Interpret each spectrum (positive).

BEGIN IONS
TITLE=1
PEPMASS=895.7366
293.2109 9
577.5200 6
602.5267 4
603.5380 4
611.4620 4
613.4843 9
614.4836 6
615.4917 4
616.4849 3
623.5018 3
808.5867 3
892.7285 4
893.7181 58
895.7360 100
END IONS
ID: Ion formula C55H100NaO7+; adduct and structure open. RT = 12.4 min

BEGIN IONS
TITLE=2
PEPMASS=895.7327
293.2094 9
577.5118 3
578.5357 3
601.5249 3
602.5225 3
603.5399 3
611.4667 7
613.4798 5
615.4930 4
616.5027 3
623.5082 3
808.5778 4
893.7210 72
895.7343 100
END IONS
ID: Ion formula C55H100NaO7+; adduct and structure open. RT = 12.4 min

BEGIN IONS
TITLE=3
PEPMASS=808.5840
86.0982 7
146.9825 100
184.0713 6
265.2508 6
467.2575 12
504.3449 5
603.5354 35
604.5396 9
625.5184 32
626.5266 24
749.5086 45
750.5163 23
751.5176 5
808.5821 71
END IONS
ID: Ion C44H84NNaO8P+, likely [M+Na]+ of C44H84NO8P; structure open. Class: Glycerophospholipids. Confidence 0.71. RT = 11.4 min.
Peaks: m/z 808.5821 C44H84NNaO8P+ (precursor) | m/z 750.5163 C41H76NaO8P+• | m/z 749.5086 C41H75NaO8P+ | m/z 504.3449 C26H51NO6P+

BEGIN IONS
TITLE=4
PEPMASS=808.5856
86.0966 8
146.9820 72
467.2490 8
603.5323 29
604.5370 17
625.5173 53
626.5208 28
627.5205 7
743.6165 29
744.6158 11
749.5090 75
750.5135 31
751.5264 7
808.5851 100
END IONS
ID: Ion formula C44H84NNaO8P+; adduct and structure open. Class: Glycerophospholipids. Confidence 0.95. RT = 11.9 min.
Peaks: m/z 808.5851 C44H84NNaO8P+ (precursor) | m/z 751.5264 C41H77NaO8P+ | m/z 749.5090 C41H75NaO8P+ | m/z 467.2490 C23H41NaO6P+ | m/z 86.0966 C5H12N+

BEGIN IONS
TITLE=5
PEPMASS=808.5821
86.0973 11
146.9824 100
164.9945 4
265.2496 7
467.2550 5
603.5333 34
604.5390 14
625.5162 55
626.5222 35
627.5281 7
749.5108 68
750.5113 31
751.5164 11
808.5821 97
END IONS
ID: Ion C44H84NNaO8P+, likely [M+Na]+ of C44H84NO8P; structure open. Class: Glycerophospholipids. Confidence 0.71. RT = 12.7 min.
Peaks: m/z 808.5821 C44H84NNaO8P+ (precursor) | m/z 749.5108 C41H75NaO8P+ | m/z 467.2550 C23H41NaO6P+ | m/z 265.2496 C16H34NaO+

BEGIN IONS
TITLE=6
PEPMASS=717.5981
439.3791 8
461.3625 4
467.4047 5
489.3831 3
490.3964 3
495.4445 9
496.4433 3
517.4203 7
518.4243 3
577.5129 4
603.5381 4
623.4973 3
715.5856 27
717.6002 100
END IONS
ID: Ion formula C43H82NaO6+; adduct and structure open. RT = 11.1 min

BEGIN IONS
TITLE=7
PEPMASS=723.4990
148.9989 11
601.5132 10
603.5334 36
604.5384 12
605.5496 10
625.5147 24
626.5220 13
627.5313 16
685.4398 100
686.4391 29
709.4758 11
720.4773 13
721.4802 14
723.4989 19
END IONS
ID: Best ion formula, uncertain: C39H73NaO8P+. This scan alone may not settle the call. RT = 12.3 min

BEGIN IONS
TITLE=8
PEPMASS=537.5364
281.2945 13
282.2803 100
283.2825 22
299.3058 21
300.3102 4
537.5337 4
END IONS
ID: Ion formula C34H69N2O2+; adduct and structure open. This scan alone may not settle the call. RT = 12.0 min

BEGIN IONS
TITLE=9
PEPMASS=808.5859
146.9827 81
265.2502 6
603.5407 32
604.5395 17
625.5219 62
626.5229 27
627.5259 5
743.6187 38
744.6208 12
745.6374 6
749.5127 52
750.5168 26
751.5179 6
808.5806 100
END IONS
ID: Ion formula C44H84NNaO8P+; adduct and structure open. RT = 11.9 min

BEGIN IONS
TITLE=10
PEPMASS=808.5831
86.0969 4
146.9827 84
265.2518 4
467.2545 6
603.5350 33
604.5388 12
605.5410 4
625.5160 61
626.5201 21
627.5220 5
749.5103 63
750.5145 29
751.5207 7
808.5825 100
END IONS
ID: Ion C44H84NNaO8P+, likely [M+Na]+ of C44H84NO8P; structure open. Class: Glycerophospholipids. Confidence 0.71. RT = 13.1 min.
Peaks: m/z 808.5825 C44H84NNaO8P+ (precursor) | m/z 749.5103 C41H75NaO8P+ | m/z 467.2545 C23H41NaO6P+ | m/z 265.2518 C18H33O+ | m/z 86.0969 C5H12N+

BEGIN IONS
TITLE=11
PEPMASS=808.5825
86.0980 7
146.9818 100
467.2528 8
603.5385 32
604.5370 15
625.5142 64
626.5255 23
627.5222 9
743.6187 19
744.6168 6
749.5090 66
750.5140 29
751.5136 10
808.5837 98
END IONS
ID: Ion C44H84NNaO8P+, likely [M+Na]+ of C44H84NO8P; structure open. Class: Glycerophospholipids. Confidence 0.71. RT = 12.2 min.
Peaks: m/z 808.5837 C44H84NNaO8P+ (precursor) | m/z 749.5090 C41H75NaO8P+ | m/z 467.2528 C23H41NaO6P+

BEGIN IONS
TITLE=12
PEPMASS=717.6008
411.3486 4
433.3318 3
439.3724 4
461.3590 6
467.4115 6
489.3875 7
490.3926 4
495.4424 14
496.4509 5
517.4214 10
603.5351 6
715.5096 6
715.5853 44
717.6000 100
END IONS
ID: Ion formula C43H82NaO6+; adduct and structure open. RT = 11.1 min

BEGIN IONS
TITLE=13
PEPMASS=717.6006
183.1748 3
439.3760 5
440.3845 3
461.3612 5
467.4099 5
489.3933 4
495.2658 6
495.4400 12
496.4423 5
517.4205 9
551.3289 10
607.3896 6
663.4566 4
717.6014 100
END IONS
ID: Ion C43H82NaO6+, likely [M+Na]+ of C43H82O6; structure open. Class: Glycerolipids. Confidence 0.88. RT = 11.8 min.
Peaks: m/z 717.6014 C43H82NaO6+ (precursor) | m/z 517.4205 C31H58NaO4+ | m/z 489.3933 C29H54NaO4+ | m/z 467.4099 C29H55O4+ | m/z 461.3612 C27H50NaO4+ | m/z 183.1748 C12H23O+

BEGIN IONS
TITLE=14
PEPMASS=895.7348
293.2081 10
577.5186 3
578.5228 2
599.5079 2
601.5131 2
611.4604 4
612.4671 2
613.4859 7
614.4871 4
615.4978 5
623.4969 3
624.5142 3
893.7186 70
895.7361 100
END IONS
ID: Ion formula C55H100NaO7+; adduct and structure open. RT = 12.4 min

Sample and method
Instrument: maXis
Preparation in this study: Ethanol extraction of food; C18 reversed-phase UHPLC, Bruker maXis Impact QTOF, positive polarity LC-MS/MS.
Extract: ethanol
Run type: standard
Material: standard mix
Method: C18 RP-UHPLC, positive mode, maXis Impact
Title: GFOP - Food - Plate23 candy complex
Tags: Global FoodOmics, GFOP, food, candy, complex foods, metabolome
Accession: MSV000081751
